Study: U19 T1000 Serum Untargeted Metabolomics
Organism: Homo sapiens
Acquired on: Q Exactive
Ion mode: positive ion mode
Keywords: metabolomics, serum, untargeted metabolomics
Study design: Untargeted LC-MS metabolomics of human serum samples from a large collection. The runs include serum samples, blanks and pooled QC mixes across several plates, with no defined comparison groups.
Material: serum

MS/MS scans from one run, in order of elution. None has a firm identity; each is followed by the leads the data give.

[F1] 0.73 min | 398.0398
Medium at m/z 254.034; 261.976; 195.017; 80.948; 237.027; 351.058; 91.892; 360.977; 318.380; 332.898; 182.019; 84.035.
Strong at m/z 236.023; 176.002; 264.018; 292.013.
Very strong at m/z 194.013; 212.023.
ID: Unassigned.

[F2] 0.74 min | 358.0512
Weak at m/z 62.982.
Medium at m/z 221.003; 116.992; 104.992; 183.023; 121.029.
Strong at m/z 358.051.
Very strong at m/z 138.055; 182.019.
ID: Mass differences fit C6H8O6 to 182.019. Candidate ion formulas, none certain: C14H17NO6PS+ (68% of fragment height). Top candidate: [M+H]+ of C14H16NO6PS. Under C14H17NO6PS+: main product ions: 221.003 C7H10O4PS+, 138.055 C7H8NO2+, 121.029 C7H5O2+.

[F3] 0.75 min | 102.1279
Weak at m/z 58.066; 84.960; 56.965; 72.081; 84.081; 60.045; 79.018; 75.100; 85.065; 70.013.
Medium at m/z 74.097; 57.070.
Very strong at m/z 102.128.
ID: Likely formula C6H15N ([M+H]+, ion C6H16N+). Class: Organonitrogen compounds.
Peak assignments: 57.070 C4H9+ loss of C2H7N; 58.066 C3H8N+ loss of C3H8; 72.081 C4H10N+ loss of C2H6; 74.097 C4H12N+ loss of C2H4; 102.128 C6H16N+ precursor
Ranked candidates for C6H15N [M+H]+: 59% Triethylamine, CCN(CC)CC; 41% not listed

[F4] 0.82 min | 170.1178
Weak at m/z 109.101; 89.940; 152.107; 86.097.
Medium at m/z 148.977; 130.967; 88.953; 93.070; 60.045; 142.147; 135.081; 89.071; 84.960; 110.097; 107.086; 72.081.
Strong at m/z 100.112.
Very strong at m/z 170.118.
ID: Best ion formula, uncertain: C9H16NO2+.
Peak assignments: 60.045 C2H6NO+ loss of C7H10O; 72.081 C4H10N+ loss of C5H6O2; 86.097 C5H12N+ loss of C4H4O2; 93.070 C7H9+ loss of C2H7NO2; 100.112 C6H14N+ loss of C3H2O2; 107.086 C8H11+ loss of CH5NO2; 109.101 C8H13+ loss of CH3NO2; 110.097 C7H12N+ loss of C2H4O2; 135.081 C9H11O+ loss of H2O + NH3; 152.107 C9H14NO+ loss of H2O; 170.118 C9H16NO2+ precursor

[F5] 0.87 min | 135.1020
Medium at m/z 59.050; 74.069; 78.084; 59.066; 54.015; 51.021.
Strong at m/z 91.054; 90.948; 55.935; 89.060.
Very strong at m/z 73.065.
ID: [M+H]+ of C6H14O3, probably 2-(2-Ethoxyethoxy)ethanol, CCOCCOCCO.
Peak assignments: 59.050 C3H7O+ loss of C3H8O2; 73.065 C4H9O+ loss of C2H6O2; 89.060 C4H9O2+ loss of C2H6O
Ranked candidates for C6H14O3 [M+H]+: 81% 2-(2-Ethoxyethoxy)ethanol, CCOCCOCCO; 19% not listed

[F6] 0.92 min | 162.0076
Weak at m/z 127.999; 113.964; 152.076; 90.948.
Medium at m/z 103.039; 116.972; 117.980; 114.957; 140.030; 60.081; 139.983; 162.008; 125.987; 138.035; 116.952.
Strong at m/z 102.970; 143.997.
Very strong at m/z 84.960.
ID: Likely inorganic or metal-containing ion.

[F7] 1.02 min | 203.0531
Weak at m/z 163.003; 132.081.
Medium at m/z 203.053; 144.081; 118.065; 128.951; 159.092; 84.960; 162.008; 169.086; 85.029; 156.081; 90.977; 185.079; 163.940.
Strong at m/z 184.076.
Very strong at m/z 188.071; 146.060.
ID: Likely calcium adduct ion: CaC6H15N2OS+.

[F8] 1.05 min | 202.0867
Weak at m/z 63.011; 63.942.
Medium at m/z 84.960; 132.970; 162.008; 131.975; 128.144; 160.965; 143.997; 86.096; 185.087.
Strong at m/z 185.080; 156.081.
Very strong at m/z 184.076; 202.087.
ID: Mass differences fit H2O to 184.076, CH2O2 to 156.081. Candidate ion formulas, none certain: C12H12NO2+ (35% of fragment height). Top candidate: [M+H]+ of C12H11NO2. Under C12H12NO2+: assigned ions: 184.076 C12H10NO+, 156.081 C11H10N+.

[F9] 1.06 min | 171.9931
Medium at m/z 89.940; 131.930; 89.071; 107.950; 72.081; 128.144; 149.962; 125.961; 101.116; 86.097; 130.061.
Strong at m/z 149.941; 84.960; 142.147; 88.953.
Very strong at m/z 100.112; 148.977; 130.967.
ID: Likely inorganic or metal-containing ion.

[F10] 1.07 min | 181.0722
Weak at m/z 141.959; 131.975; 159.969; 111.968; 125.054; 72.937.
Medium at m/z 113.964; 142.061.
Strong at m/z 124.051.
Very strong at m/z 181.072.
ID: [M+H]+ of C7H8N4O2, probably Theophylline, Cn1c(=O)c2[nH]cnc2n(C)c1=O. Class: Imidazopyrimidines.
Peak assignments: 124.051 C5H6N3O+ loss of C2H3NO; 142.061 C5H8N3O2+ loss of C2HN; 181.072 C7H9N4O2+ precursor
Ranked candidates for C7H8N4O2 [M+H]+: 85% Theophylline, Cn1c(=O)c2[nH]cnc2n(C)c1=O; 7% Paraxanthine, Cn1c(O)nc2ncn(C)c2c1=O; 8% not listed

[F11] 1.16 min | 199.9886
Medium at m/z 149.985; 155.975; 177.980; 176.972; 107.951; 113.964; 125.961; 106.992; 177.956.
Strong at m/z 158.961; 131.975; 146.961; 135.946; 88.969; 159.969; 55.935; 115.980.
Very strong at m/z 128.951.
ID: Likely inorganic or metal-containing ion.

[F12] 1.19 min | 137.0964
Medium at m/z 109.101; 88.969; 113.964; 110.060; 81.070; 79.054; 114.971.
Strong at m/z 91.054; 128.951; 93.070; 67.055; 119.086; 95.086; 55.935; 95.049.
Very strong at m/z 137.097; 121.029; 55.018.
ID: The ion is C9H13O+. Possibly formed in the source.
Peak assignments: 55.018 C3H3O+ loss of C6H10; 67.055 C5H7+ loss of C4H6O; 79.054 C6H7+ loss of C3H6O; 81.070 C6H9+ loss of C3H4O; 91.054 C7H7+ loss of C2H6O; 93.070 C7H9+ loss of C2H4O; 95.049 C6H7O+ loss of C3H6; 95.086 C7H11+ loss of C2H2O; 109.101 C8H13+ loss of CO; 119.086 C9H11+ loss of H2O; 137.097 C9H13O+ precursor

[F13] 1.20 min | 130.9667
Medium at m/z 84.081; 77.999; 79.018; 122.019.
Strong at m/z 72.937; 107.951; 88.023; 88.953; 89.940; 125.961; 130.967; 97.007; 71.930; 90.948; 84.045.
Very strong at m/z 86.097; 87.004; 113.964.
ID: Likely iron adduct ion: FeC2H5NO2+. A better scan would help confirm this.

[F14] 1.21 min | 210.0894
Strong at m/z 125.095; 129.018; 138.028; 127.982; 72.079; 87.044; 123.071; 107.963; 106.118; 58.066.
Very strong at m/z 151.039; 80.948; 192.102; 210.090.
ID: The ion is C9H17KNO2+. This ion alone may not settle the call.

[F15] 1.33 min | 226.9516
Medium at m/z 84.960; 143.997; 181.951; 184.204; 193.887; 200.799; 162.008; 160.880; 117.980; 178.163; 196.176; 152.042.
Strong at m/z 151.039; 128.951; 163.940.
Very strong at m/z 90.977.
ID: Likely inorganic or metal-containing ion.

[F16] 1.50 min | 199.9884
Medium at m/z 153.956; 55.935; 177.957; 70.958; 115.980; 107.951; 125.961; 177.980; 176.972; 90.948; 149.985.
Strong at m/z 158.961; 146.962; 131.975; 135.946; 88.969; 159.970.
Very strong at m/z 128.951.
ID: Likely inorganic or metal-containing ion.

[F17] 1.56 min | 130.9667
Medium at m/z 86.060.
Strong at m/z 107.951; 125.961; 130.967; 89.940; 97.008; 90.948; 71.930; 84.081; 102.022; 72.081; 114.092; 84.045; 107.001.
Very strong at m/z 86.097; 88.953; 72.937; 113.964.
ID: Likely iron adduct ion: FeC2H5NO2+.

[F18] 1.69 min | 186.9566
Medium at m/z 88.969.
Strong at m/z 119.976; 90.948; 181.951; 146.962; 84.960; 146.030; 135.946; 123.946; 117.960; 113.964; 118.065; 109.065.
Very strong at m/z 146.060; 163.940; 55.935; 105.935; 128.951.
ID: Likely inorganic or metal-containing ion.

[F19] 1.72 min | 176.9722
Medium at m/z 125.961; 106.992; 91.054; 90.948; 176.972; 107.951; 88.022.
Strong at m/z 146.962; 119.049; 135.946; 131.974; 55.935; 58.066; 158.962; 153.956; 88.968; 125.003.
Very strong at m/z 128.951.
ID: Likely inorganic or metal-containing ion.

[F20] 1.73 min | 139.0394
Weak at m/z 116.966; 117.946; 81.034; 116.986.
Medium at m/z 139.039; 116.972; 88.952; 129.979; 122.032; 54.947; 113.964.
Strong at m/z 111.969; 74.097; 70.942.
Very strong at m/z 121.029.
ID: [M+H]+ of C7H6O3, probably Salicylic acid, O=C(O)c1ccccc1O. Class: Benzene and substituted derivatives.
Peak assignments: 121.029 C7H5O2+ loss of H2O; 139.039 C7H7O3+ precursor
Ranked candidates for C7H6O3 [M+H]+: 71% Salicylic acid, O=C(O)c1ccccc1O; 11% O=C(O)C1=CC(=CO)C=C1; 4% 2-cyclopenta-2,4-dien-1-ylidene-2-hydroxyacetic acid, O=C(O)C(O)=C1C=CC=C1; 14% not listed

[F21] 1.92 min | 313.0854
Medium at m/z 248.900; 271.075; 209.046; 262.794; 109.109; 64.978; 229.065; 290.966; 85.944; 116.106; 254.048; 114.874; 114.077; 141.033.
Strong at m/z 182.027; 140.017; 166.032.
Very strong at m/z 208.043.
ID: [M+H]+ of C13H16N2O5S, probably Acetaminophen mercapturate, CC(=O)Nc1ccc(O)c(SCC(NC(C)=O)C(=O)O)c1. Class: Carboxylic acids and derivatives.
Peak assignments: 140.017 C6H6NOS+ loss of C7H11NO4; 166.032 C8H8NOS+ loss of C5H9NO4; 182.027 C8H8NO2S+ loss of C5H9NO3; 208.043 C10H10NO2S+ loss of C3H7NO3; 229.065 C9H13N2O3S+ loss of C4H4O2; 254.048 C11H12NO4S+ loss of C2H5NO; 271.075 C11H15N2O4S+ loss of C2H2O
Ranked candidates for C13H16N2O5S [M+H]+: 71% Acetaminophen mercapturate, CC(=O)Nc1ccc(O)c(SCC(NC(C)=O)C(=O)O)c1; 29% not listed

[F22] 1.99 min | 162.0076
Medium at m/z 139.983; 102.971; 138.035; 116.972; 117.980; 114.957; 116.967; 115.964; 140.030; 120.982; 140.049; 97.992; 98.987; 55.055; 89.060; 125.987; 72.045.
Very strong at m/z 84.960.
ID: Likely inorganic or metal-containing ion.

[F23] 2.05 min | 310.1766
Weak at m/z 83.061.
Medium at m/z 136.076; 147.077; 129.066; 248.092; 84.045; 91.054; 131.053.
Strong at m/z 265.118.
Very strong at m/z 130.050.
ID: Best ion formula, uncertain: C15H24N3O4+. Class: Carboxylic acids and derivatives.
Peak assignments: 84.045 C4H6NO+; 91.054 C7H7+; 129.066 C5H9N2O2+ loss of C10H15NO2; 130.050 C5H8NO3+ loss of C10H16N2O; 136.076 C8H10NO+ loss of C7H14N2O3; 147.077 C5H11N2O3+ loss of C10H13NO; 265.118 C13H17N2O4+ loss of C2H7N

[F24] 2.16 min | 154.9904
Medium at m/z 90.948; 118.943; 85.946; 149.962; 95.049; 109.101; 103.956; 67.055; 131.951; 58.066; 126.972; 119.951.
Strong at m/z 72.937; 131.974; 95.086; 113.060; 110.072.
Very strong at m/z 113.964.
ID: Likely inorganic or metal-containing ion.

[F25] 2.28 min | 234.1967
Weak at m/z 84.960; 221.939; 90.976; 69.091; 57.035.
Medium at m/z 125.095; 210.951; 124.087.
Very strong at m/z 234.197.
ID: Likely formula C14H23N3 ([M+H]+, ion C14H24N3+). A better scan would help confirm this.
Peak assignments: 124.087 C6H10N3+ loss of C8H14; 234.197 C14H24N3+ precursor
